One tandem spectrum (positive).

add_spectrum(spectrum_id="S1", precursor=646.3213, data={83.0507: (114, "C5H7O+"), 187.0796: 40, 195.1178: (46, "C15H15+"), 201.0918: 38, 209.0910: 38, 213.0860: 39, 223.1134: (55, "C16H15O+"), 235.1110: (41, "C17H15O+"), 237.1281: (70, "C17H17O+"), 237.1624: (73, "C18H21+"), 247.1430: 125, 251.1041: (71, "C17H15O2+"), 251.1398: (53, "C18H19O+"), 265.1566: (297, "C19H21O+"), 266.1620: 93, 275.1414: (163, "C20H19O+"), 276.1453: 47, 283.1676: (59, "C19H23O2+"), 293.1524: (1000, "C20H21O2+"), 294.1547: 215, 295.1635: 46, 311.1613: (420, "C20H23O3+"), 312.1667: 93, 325.1757: 35, 335.1604: (70, "C22H23O3+"), 353.1729: (538, "C22H25O4+"), 354.1757: 129, 381.2059: (42, "C24H29O4+"), 391.1894: 37, 393.2068: 75, 409.1985: (159, "C25H29O5+"), 410.2010: 53, 453.2228: (68, "C27H33O6+"), 469.2189: (74, "C27H33O7+"), 569.2712: (54, "C32H41O9+ (loss of C2H7NO2)"), 646.3245: (75, "C34H48NO11+ precursor")})
Interpretation: Ion C34H48NO11+, likely [M+NH4]+ of C34H44O11; structure open. A better scan would help confirm this. (p = 0.72). tR 292 s.
Possible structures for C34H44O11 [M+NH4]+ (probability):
CCC(=O)OC1C(C)CC2(OC(C)=O)C(=O)C(C)(O)C3C4C(CC(O)C3(COC(C)=O)C(OC(=O)c3ccccc3)C12)C4(C)C (0.08)
CCC(=O)OC1C(C)CC2(O)C(=O)C(C)(OC(C)=O)C3C4C(CC(O)C3(COC(C)=O)C(OC(=O)c3ccccc3)C12)C4(C)C (0.03)
other (0.89)

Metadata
Sample origin: Euphorbia segetalis
Acquired on: Maxis II q-TOF
Preparation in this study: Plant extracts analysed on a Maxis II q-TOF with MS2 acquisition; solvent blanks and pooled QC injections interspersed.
Material: stem
Study: Various plant parts
Repository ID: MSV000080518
